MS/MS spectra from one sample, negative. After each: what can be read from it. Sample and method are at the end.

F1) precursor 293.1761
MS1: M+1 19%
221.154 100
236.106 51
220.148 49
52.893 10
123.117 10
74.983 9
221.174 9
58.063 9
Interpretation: Ion formula C17H25O4-; adduct and structure open. A better scan would help confirm this. Retention time: 10.5 min. Collision energy 77.
Annotated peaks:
221.154 C14H21O2- loss of C3H4O2
236.106 C13H16O4-•

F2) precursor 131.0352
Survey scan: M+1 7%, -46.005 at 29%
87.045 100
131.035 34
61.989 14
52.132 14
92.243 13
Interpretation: Ion formula C5H7O4-; adduct and structure open. Retention time: 10.5 min. Collision energy 77.
Annotated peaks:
87.045 C4H7O2- loss of CO2
131.035 precursor

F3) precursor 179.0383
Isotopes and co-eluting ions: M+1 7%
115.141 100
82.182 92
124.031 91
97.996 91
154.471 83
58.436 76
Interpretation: Tentative composition C6H11O4S-. A better scan would help confirm this. Some main peaks are unassigned, so the spectrum may be mixed. Retention time: 10.5 min. Collision energy 77.

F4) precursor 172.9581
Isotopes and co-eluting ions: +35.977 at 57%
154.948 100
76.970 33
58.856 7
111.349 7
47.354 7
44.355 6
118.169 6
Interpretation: Tentative composition C2H5O5S2-. A better scan would help confirm this. Retention time: 10.5 min. Collision energy 77.
Annotated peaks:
76.970 CHO2S- loss of CH4O3S
154.948 C2H3O4S2- loss of H2O

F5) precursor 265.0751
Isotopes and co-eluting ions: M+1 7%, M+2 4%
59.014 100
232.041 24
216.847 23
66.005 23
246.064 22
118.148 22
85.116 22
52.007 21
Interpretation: Tentative composition C10H17O6S-. A better scan would help confirm this. Some main peaks are unassigned, so the spectrum may be mixed. Retention time: 10.5 min. Collision energy 77.

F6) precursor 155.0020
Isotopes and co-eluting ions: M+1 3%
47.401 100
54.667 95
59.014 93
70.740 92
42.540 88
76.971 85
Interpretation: Tentative composition C3H7O5S-. Retention time: 10.5 min. Collision energy 77.

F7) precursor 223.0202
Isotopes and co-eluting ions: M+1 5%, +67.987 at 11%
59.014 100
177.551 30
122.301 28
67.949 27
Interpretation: Likely salt cluster ion: C6H9O6Na2-. A better scan would help confirm this. Retention time: 10.5 min. Collision energy 77.

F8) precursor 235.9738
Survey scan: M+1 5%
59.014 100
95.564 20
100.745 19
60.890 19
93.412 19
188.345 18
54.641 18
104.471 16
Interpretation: Likely inorganic or metal-containing ion. A better scan would help confirm this. Retention time: 10.6 min. Collision energy 77.

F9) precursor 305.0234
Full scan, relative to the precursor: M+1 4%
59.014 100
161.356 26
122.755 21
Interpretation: Likely salt cluster ion: C8H12O8Na3-. A better scan would help confirm this. Retention time: 10.6 min. Collision energy 77.

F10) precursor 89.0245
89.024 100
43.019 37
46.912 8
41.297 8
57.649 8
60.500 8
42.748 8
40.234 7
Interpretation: Ion formula C3H5O3-; adduct and structure open. A better scan would help confirm this. Retention time: 10.6 min. Collision energy 77.

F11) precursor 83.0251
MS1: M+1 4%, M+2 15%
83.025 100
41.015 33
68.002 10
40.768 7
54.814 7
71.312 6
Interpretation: Likely formula C3H4N2O ([M-H]-, ion C3H3N2O-). Retention time: 10.6 min. Collision energy 77.
Structure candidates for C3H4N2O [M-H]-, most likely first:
N-cyanoacetamide, CC(=O)NC#N, p=0.39
none of these, p=0.61
Annotated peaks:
68.002 C2N2O-•
83.025 precursor

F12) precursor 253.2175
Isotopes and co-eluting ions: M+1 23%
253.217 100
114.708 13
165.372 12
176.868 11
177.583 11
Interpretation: Tentative composition C16H29O2-. A better scan would help confirm this. Retention time: 10.6 min. Collision energy 77.

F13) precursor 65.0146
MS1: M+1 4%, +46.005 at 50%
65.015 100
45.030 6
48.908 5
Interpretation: Tentative composition C3HN2-. A better scan would help confirm this. Retention time: 10.6 min. Collision energy 77.

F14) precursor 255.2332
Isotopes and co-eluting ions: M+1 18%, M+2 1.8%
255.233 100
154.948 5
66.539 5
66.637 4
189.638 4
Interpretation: Ion formula C16H31O2-; adduct and structure open. A better scan would help confirm this. Retention time: 10.6 min. Collision energy 77.

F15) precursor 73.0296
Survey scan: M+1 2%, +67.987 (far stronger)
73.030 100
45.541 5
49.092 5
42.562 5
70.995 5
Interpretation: Ion formula C3H5O2-; adduct and structure open. A better scan would help confirm this. Retention time: 10.6 min. Collision energy 77.

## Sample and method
Instrument: Thermo Orbitrap Exploris 240
Preparation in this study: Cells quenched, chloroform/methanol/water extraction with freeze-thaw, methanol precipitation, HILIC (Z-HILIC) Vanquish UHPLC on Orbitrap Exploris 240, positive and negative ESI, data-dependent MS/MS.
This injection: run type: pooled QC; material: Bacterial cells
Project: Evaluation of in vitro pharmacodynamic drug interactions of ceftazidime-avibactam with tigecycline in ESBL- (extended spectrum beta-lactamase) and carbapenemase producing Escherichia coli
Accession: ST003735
